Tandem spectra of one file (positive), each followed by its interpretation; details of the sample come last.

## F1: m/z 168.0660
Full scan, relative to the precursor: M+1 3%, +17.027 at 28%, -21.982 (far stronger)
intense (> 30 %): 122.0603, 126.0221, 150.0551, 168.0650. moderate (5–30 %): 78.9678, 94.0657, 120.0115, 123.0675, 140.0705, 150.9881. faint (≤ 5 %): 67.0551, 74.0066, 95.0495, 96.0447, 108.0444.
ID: Ion C8H10NO3+, likely [M+H]+ of C8H9NO3; structure open. Retention time: 402 s.
Peak assignments: 168.0650 = precursor | 150.0551 = C8H8NO2+ (H2O lost) | 140.0705 = C7H10NO2+ (CO lost) | 122.0603 = C7H8NO+ (CH2O2 lost) | 108.0444 = C6H6NO+ (C2H4O2 lost) | 94.0657 = C6H8N+ (C2H2O3 lost) | 67.0551 = C5H7+
Possible structures for C8H9NO3 [M+H]+ (probability): 0.15 3-(5-hydroxy-2-pyridinyl)propanoic acid, O=C(O)CCc1ccc(O)cn1 | 0.04 Pyridoxal, Cc1ncc(CO)c(C=O)c1O | 0.81 other

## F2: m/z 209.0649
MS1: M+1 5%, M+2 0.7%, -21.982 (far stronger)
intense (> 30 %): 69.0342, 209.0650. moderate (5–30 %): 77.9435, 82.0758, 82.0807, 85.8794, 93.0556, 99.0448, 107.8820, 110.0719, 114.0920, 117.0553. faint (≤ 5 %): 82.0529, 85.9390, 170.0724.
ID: Small ions: 117.0553 C5H9O3+, 99.0448 C5H7O2+, 93.0556 C3H9O3+, 69.0342 C4H5O+. Retention time: 365 s.

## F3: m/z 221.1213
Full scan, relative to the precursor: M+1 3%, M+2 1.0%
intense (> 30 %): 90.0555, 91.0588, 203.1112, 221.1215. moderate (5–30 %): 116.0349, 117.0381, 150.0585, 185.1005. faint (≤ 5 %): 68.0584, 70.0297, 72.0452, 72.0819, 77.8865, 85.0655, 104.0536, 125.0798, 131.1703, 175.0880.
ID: Composition C9H18NO5+; not identified further. The selected precursor is its M+1 isotope peak. Retention time: 366 s.

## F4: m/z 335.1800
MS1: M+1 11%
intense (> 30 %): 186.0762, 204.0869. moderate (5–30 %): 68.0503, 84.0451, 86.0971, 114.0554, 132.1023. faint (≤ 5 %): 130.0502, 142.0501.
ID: Small ions: 132.1023 C6H14NO2+, 114.0554 C5H8NO2+, 86.0971 C5H12N+, 84.0451 C4H6NO+, 68.0503 C4H6N+. Often a marker: 84.0451 (glutamate or glutamine fragment); isomers are possible. Tentative formulas, best first: C14H27N2O7+ (score 0.34, explains 97%). Retention time: 488 s.

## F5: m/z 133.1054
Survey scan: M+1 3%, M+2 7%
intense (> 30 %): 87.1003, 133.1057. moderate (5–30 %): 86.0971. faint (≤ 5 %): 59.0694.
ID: Mass differences fit CH2O2 to 87.1003. Retention time: 451 s.

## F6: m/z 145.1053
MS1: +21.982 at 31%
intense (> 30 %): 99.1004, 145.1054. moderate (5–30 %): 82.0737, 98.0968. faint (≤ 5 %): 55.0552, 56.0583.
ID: Mass differences fit CH2O2 to 99.1004. Retention time: 408 s.

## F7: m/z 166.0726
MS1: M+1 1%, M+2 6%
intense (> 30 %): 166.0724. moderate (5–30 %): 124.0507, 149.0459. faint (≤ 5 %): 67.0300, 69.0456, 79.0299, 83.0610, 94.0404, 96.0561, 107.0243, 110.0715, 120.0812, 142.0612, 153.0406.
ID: [M+H]+ of C6H7N5O; best candidate, uncertain: 7-MeG, Cn1cnc2nc(N)nc(O)c21. Class: Imidazopyrimidines. Retention time: 386 s.
Peak assignments: 166.0724 = precursor | 149.0459 = C6H5N4O+ (NH3 lost) | 124.0507 = C5H6N3O+ (CH2N2 lost) | 110.0715 = C5H8N3+ (CN2O lost) | 107.0243 = C5H3N2O+ (CH5N3 lost) | 96.0561 = C4H6N3+ (C2H2N2O lost) | 94.0404 = C4H4N3+ (C2H4N2O lost) | 83.0610 = C4H7N2+ (C2HN3O lost) | 69.0456 = C3H5N2+ (C3H3N3O lost) | 67.0300 = C3H3N2+ (C3H5N3O lost)
Possible structures for C6H7N5O [M+H]+ (probability): 0.63 7-MeG, Cn1cnc2nc(N)nc(O)c21 | 0.04 9-Methylguanine, Cn1cnc2c(O)nc(N)nc21 | 0.04 6-amino-4,7-dihydro-3H-imidazo[4,5-e][1,3]diazepin-8-one, NC1=NCc2[nH]cnc2C(=O)N1 | 0.29 other

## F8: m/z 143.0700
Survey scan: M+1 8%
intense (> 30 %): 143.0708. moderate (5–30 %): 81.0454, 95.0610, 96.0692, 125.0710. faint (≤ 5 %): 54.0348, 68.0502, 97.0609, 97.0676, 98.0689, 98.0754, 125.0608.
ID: Tentative composition C7H11O3+. The call may need more than this one scan. Retention time: 412 s.

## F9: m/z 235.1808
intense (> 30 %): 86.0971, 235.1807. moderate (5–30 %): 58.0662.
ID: Ion C14H23N2O+, likely [M+H]+ of C14H22N2O; structure open. Retention time: 475 s.
Peak assignments: 235.1807 = precursor | 86.0971 = C5H12N+ | 58.0662 = C3H8N+

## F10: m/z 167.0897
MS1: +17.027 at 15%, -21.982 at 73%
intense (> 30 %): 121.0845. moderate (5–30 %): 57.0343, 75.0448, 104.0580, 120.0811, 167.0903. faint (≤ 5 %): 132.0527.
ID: Composition C9H12NO2+; not identified further. The selected precursor is its M+1 isotope peak. Retention time: 415 s.

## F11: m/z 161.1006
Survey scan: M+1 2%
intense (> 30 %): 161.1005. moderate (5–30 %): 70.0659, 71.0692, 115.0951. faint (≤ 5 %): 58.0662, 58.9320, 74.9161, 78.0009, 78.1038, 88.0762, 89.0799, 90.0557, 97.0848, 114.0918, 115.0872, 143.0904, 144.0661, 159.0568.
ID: Composition C7H14NO3+; not identified further. The selected precursor is its M+1 isotope peak. Retention time: 533 s.

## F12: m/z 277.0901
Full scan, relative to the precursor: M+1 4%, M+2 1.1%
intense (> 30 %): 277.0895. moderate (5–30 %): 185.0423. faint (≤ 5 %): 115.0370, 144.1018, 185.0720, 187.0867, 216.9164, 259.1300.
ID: Ion C9H18NaO8+, likely [M+Na]+ of C9H18O8; structure open. Retention time: 513 s.
Peak assignments: 277.0895 = precursor | 185.0423 = C6H10NaO5+ (C3H8O3 lost) | 115.0370 = C3H8NaO3+
Possible structures for C9H18O8 [M+Na]+ (probability): 0.43 OCC(O)COC1OC(CO)C(O)C(O)C1O | 0.21 2-(alpha-galactosyl)glycerol, OCC(CO)OC1OC(CO)C(O)C(O)C1O | 0.03 1-O-glyceryl beta-galactofuranoside, OCC(O)COC1OC(C(O)CO)C(O)C1O | 0.33 other

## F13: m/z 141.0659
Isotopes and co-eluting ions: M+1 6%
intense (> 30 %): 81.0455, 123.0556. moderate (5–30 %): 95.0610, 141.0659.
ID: [M+H]+ of C6H8N2O2; best candidate, uncertain: imidazole propionate, O=C(O)CCc1c[nH]cn1. Class: Azoles. Retention time: 470 s.
Peak assignments: 141.0659 = precursor | 123.0556 = C6H7N2O+ (H2O lost) | 95.0610 = C5H7N2+ (CH2O2 lost) | 81.0455 = C4H5N2+ (C2H4O2 lost)
Possible structures for C6H8N2O2 [M+H]+ (probability): 0.53 imidazole propionate, O=C(O)CCc1c[nH]cn1 | 0.05 2-(1,2-dihydropyrazin-2-yl)acetic acid, O=C(O)CC1C=NC=CN1 | 0.42 other

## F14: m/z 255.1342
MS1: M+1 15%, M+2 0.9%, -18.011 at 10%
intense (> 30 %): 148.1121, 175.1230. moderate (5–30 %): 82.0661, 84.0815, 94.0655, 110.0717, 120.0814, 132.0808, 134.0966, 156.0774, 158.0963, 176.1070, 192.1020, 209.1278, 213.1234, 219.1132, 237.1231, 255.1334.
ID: [M+H]+ of C12H18N2O4; best candidate, uncertain: pyrraline, NC(CCCCn1c(C=O)ccc1CO)C(=O)O. Class: Carboxylic acids and derivatives. Retention time: 438 s.
Peak assignments: 255.1334 = precursor | 237.1231 = C12H17N2O3+ (H2O lost) | 219.1132 = C12H15N2O2+ (2 H2O lost) | 213.1234 = C10H17N2O3+ (C2H2O lost) | 209.1278 = C11H17N2O2+ (CH2O2 lost) | 192.1020 = C11H14NO2+ (CH5NO2 lost) | 176.1070 = C11H14NO+ (CH5NO3 lost) | 175.1230 = C11H15N2+ (CH4O4 lost) | 158.0963 = C11H12N+ (CH7NO4 lost) | 148.1121 = C10H14N+ | 134.0966 = C9H12N+ | 132.0808 = C9H10N+ | 120.0814 = C8H10N+ | 94.0655 = C6H8N+ | 84.0815 = C5H10N+ | 82.0661 = C5H8N+
Possible structures for C12H18N2O4 [M+H]+ (probability): 0.69 pyrraline, NC(CCCCn1c(C=O)ccc1CO)C(=O)O | 0.04 NC(CCCCc1cc(CO)[nH]c1C=O)C(=O)O | 0.27 other

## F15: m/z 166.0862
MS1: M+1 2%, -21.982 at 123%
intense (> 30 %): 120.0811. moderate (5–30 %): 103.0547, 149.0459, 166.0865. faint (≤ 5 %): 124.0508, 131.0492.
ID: [M+H]+ of C9H11NO2; probably Phenylalanine, NC(Cc1ccccc1)C(=O)O or a near isomer. Class: Carboxylic acids and derivatives. Retention time: 411 s.
Peak assignments: 166.0865 = precursor | 120.0811 = C8H10N+ (CH2O2 lost) | 103.0547 = C8H7+ (CH5NO2 lost)
Possible structures for C9H11NO2 [M+H]+ (probability): 0.50 Phenylalanine, NC(Cc1ccccc1)C(=O)O | 0.50 other

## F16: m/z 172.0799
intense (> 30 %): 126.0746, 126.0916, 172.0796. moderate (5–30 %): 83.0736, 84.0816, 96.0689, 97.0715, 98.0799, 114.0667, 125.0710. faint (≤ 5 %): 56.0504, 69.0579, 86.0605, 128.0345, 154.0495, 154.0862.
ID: Composition C7H11N2O3+; not identified further. The selected precursor is its M+1 isotope peak. The spectrum may be mixed. Retention time: 372 s.

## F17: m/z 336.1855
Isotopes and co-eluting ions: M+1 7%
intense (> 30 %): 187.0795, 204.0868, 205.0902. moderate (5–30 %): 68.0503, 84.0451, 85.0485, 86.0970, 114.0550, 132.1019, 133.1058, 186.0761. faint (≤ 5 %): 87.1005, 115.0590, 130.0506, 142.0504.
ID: Small ions: 114.0550 C5H8NO2+, 86.0970 C5H12N+, 84.0451 C4H6NO+, 68.0503 C4H6N+. Often a marker: 84.0451 (glutamate or glutamine fragment); isomers are possible. Tentative formulas, best first: C15H30NO5S+ (score 0.18, explains 82%). Retention time: 479 s.

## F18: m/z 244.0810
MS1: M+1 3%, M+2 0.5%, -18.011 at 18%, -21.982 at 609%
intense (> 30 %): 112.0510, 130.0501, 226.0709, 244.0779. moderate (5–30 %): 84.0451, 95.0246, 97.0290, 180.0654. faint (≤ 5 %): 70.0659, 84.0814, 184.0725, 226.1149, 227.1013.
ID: Mass differences fit H2O to 226.0709. Small ions: 130.0501 C5H8NO3+, 97.0290 C5H5O2+, 95.0246 C4H3N2O+, 84.0451 C4H6NO+. Often a marker: 84.0451 (glutamate or glutamine fragment); isomers are possible. Retention time: 513 s.

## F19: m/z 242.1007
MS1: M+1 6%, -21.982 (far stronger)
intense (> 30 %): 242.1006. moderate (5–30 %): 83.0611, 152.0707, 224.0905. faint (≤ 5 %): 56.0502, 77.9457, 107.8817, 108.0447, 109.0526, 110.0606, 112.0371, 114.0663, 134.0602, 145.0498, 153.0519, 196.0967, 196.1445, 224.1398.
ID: Composition C9H17NNaO5+; not identified further. Class: Carboxylic acids and derivatives. This scan alone may not settle the call. Retention time: 387 s.
Peak assignments: 242.1006 = precursor | 224.0905 = C9H15NNaO4+ (H2O lost) | 153.0519 = C6H10NaO3+ (C3H7NO2 lost) | 152.0707 = C8H10NO2+ (CH7NaO3 lost) | 145.0498 = C6H9O4+ (C3H8NNaO lost) | 134.0602 = C8H8NO+ | 112.0371 = C3H7NNaO2+ | 110.0606 = C6H8NO+ | 109.0526 = C6H7NO+• | 108.0447 = C6H6NO+ | 56.0502 = C3H6N+

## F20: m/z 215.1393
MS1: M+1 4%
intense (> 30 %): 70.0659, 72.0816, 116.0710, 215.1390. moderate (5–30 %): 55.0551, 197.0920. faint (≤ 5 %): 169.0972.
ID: Tentatively Valylproline, CC(C)C(N)C(=O)N1CCCC1C(=O)O or a related isomer (C10H18N2O3, [M+H]+). Class: Carboxylic acids and derivatives. Retention time: 374 s.
Peak assignments: 215.1390 = precursor | 116.0710 = C5H10NO2+ (C5H9NO lost) | 72.0816 = C4H10N+ | 70.0659 = C4H8N+ | 55.0551 = C4H7+
Possible structures for C10H18N2O3 [M+H]+ (probability): 0.40 Valylproline, CC(C)C(N)C(=O)N1CCCC1C(=O)O | 0.60 other

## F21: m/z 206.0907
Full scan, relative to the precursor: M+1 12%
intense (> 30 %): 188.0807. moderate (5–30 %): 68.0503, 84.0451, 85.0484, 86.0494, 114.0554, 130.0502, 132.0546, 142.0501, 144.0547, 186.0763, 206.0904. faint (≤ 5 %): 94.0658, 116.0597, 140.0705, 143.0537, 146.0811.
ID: Mass differences fit H2O to 188.0807. Small ions: 130.0502 C5H8NO3+, 114.0554 C5H8NO2+, 84.0451 C4H6NO+, 68.0503 C4H6N+. Often a marker: 84.0451 (glutamate or glutamine fragment); isomers are possible. Tentative formulas, best first: C8H13N3NaO2+ (score 0.09, explains 71%). Retention time: 470 s.

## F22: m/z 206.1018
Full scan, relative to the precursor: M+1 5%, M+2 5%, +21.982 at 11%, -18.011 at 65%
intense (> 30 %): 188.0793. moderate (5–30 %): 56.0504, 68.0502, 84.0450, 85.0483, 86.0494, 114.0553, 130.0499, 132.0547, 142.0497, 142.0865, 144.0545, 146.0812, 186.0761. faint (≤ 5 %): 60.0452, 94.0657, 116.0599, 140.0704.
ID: Composition C8H16NO5+; not identified further. This scan alone may not settle the call. Some main peaks are unassigned, so the spectrum may be mixed. Retention time: 465 s.

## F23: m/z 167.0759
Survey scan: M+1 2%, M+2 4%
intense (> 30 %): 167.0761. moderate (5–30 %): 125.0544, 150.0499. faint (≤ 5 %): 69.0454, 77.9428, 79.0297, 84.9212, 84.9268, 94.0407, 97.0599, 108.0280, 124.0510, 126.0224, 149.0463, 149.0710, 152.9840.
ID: Composition C6H8N5O+; not identified further. The selected precursor is its M+1 isotope peak. Retention time: 397 s.

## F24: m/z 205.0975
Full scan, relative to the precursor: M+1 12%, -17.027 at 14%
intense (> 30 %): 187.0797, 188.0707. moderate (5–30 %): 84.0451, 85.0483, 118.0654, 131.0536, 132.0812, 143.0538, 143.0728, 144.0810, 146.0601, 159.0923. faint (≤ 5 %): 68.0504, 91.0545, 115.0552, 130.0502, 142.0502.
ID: Tentatively Tryptophan, NC(Cc1c[nH]c2ccccc12)C(=O)O or a related isomer (C11H12N2O2, [M+H]+). Retention time: 495 s.
Peak assignments: 188.0707 = C11H10NO2+ (NH3 lost) | 159.0923 = C10H11N2+ (CH2O2 lost) | 146.0601 = C9H8NO+ (C2H5NO lost) | 144.0810 = C10H10N+ (CH3NO2 lost) | 132.0812 = C9H10N+ (C2H3NO2 lost) | 118.0654 = C8H8N+ (C3H5NO2 lost) | 115.0552 = C9H7+ (C2H6N2O2 lost) | 84.0451 = C4H6NO+
Possible structures for C11H12N2O2 [M+H]+ (probability): 0.46 Tryptophan, NC(Cc1c[nH]c2ccccc12)C(=O)O | 0.54 other

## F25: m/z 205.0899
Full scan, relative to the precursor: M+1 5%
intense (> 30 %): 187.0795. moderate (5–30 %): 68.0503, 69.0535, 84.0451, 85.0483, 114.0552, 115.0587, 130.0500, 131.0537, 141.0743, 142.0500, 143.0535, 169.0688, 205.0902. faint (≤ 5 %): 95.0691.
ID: Composition C8H14NO5+; not identified further. The selected precursor is its M+1 isotope peak. Retention time: 468 s.

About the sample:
Species: Homo sapiens
MS platform: Thermo Q Exactive HF hybrid Orbitrap
Study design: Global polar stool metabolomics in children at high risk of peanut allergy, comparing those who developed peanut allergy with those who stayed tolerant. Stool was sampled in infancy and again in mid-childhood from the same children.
Sample: clinical group: not peanut allergic (tolerant); material: feces; chromatography: HILIC; SeQuant ZIC-pHILIC (150 x 2.1 mm,5um); allergic infant: Tolerant 8 yrs
Data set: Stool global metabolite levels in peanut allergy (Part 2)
